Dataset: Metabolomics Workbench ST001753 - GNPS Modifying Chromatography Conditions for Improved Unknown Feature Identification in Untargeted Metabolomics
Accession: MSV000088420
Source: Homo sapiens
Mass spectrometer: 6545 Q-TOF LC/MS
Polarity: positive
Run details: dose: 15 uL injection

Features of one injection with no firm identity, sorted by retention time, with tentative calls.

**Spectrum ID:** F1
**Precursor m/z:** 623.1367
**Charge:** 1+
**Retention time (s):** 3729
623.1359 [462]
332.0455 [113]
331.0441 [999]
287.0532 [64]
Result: Formula candidates: C29H28NaO14+ (89% of fragment height); C26H32KO15+ (89% of fragment height). Top candidate: [M+Na]+ of C29H28O14.

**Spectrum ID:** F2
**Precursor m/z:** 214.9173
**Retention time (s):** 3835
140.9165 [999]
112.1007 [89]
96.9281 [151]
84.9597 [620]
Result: Reads as inorganic or metal-containing ion. Confidence 0.80.

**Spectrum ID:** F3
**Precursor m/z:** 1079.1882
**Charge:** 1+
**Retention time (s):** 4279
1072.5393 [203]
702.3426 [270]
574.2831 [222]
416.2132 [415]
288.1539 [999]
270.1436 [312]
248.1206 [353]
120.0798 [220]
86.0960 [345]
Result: Fragments with one fitting formula: 120.0798 C8H10N+, 86.0960 C5H12N+.
